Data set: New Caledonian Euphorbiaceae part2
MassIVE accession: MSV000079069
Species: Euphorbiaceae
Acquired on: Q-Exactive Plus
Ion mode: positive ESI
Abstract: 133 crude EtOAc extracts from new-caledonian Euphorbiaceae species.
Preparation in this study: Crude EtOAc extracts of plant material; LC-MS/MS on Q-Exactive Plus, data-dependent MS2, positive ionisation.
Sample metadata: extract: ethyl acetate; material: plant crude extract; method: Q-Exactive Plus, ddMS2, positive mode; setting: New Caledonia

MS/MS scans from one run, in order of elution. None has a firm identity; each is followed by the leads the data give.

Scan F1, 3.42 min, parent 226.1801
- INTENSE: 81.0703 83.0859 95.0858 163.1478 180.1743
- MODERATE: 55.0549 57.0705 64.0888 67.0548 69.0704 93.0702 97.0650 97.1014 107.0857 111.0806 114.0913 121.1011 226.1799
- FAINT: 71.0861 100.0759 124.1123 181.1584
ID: Low-mass fragments fit 124.1123 C8H14N+, 114.0913 C6H12NO+, 111.0806 C7H11O+, 107.0857 C8H11+, 100.0759 C5H10NO+, 97.1014 C7H13+, 97.0650 C6H9O+, 95.0858 C7H11+, 93.0702 C7H9+, 83.0859 C6H11+, 81.0703 C6H9+, 71.0861 C5H11+, 69.0704 C5H9+, 67.0548 C5H7+, 57.0705 C4H9+, 55.0549 C4H7+.

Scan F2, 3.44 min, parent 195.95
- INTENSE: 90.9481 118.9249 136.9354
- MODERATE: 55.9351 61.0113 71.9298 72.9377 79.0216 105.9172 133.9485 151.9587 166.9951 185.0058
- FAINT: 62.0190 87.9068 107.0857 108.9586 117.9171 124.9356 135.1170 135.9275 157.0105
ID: Reads as inorganic or metal-containing ion. (p = 0.80)

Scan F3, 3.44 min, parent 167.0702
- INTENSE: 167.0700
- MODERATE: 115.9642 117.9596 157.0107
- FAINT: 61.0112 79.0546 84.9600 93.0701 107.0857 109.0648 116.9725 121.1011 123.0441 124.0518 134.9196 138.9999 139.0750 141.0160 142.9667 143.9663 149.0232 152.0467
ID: Low-mass fragments fit 123.0441 C7H7O2+, 109.0648 C7H9O+, 107.0857 C8H11+, 93.0701 C7H9+, 79.0546 C6H7+.

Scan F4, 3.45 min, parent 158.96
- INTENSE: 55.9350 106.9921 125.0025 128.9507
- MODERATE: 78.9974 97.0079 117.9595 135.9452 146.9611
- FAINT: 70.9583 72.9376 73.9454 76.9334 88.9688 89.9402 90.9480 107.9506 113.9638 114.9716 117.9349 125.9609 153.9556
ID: Reads as inorganic or metal-containing ion. (p = 0.80)

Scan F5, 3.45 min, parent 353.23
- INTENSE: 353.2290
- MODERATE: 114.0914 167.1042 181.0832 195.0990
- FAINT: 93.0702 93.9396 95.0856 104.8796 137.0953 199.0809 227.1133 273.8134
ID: Low-mass fragments fit 114.0914 C6H12NO+, 95.0856 C7H11+, 93.0702 C7H9+.

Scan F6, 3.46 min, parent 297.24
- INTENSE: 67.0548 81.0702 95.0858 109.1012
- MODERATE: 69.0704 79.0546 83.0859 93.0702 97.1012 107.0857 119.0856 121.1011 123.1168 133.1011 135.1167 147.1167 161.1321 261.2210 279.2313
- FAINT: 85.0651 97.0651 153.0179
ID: Low-mass fragments fit 97.1012 C7H13+, 97.0651 C6H9O+, 95.0858 C7H11+, 93.0702 C7H9+, 85.0651 C5H9O+, 83.0859 C6H11+, 81.0702 C6H9+, 79.0546 C6H7+, 69.0704 C5H9+, 67.0548 C5H7+.

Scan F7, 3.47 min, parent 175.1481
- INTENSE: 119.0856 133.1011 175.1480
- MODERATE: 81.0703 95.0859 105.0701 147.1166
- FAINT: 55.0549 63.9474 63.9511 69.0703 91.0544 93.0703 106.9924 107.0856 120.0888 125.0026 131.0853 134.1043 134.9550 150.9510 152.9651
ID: Low-mass fragments fit 147.1166 C11H15+, 119.0856 C9H11+, 107.0856 C8H11+, 105.0701 C8H9+, 95.0859 C7H11+, 93.0703 C7H9+, 91.0544 C7H7+, 81.0703 C6H9+, 69.0703 C5H9+.

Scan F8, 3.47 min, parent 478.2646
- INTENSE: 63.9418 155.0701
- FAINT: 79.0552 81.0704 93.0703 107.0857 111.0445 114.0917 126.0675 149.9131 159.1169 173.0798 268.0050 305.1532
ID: Low-mass fragments fit 159.1169 C12H15+, 114.0917 C6H12NO+, 111.0445 C6H7O2+, 107.0857 C8H11+, 93.0703 C7H9+, 81.0704 C6H9+.

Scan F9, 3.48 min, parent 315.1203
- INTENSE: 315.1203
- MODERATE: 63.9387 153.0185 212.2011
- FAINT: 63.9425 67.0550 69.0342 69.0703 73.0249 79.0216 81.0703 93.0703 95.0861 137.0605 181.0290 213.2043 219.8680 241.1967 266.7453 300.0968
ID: Low-mass fragments fit 137.0605 C8H9O2+, 95.0861 C7H11+, 93.0703 C7H9+, 81.0703 C6H9+, 69.0342 C4H5O+, 67.0550 C5H7+.

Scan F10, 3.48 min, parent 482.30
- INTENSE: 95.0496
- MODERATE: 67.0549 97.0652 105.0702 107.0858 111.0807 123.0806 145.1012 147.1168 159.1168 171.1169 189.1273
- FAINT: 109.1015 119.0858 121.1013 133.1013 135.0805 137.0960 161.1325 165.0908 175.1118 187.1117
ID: Ion formula probably C30H41O5+. What was isolated is the M+1 isotope of that ion. (p = 0.59)

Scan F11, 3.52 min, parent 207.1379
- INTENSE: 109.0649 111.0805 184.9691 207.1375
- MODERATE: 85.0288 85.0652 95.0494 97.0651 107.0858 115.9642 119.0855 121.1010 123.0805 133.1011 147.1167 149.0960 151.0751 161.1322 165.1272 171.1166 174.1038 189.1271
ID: Low-mass fragments fit 161.1322 C12H17+, 147.1167 C11H15+, 123.0805 C8H11O+, 119.0855 C9H11+, 111.0805 C7H11O+, 109.0649 C7H9O+, 107.0858 C8H11+, 97.0651 C6H9O+, 95.0494 C6H7O+, 85.0652 C5H9O+, 85.0288 C4H5O2+.

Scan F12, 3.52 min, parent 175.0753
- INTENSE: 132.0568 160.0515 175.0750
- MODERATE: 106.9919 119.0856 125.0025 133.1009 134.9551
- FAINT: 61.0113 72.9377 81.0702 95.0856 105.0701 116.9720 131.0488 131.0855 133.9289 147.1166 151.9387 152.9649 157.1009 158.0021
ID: Low-mass fragments fit 131.0855 C10H11+, 119.0856 C9H11+, 105.0701 C8H9+, 95.0856 C7H11+.

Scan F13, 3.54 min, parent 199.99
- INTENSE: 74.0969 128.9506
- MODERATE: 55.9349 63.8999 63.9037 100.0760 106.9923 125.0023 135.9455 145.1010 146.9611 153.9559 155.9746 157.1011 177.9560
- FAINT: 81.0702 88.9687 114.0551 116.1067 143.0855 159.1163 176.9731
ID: Probably not a sample metabolite as such: iron adduct ion, FeC4H13O3Cl+. (p = 0.94)

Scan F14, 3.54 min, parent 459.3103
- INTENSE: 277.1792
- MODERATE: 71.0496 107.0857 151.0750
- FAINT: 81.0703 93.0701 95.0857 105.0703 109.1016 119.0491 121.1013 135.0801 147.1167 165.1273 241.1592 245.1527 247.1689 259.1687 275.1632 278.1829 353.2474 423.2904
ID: Low-mass fragments fit 147.1167 C11H15+, 109.1016 C8H13+, 107.0857 C8H11+, 105.0703 C8H9+, 95.0857 C7H11+, 93.0701 C7H9+, 81.0703 C6H9+, 71.0496 C4H7O+.

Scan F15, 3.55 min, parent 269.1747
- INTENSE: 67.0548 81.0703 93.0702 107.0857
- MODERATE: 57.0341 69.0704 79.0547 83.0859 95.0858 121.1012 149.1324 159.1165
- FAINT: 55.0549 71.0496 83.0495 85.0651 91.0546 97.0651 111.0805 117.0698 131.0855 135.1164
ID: Low-mass fragments fit 149.1324 C11H17+, 111.0805 C7H11O+, 107.0857 C8H11+, 97.0651 C6H9O+, 95.0858 C7H11+, 93.0702 C7H9+, 91.0546 C7H7+, 85.0651 C5H9O+, 83.0859 C6H11+, 83.0495 C5H7O+, 81.0703 C6H9+, 79.0547 C6H7+, 71.0496 C4H7O+, 69.0704 C5H9+, 67.0548 C5H7+, 57.0341 C3H5O+, 55.0549 C4H7+.
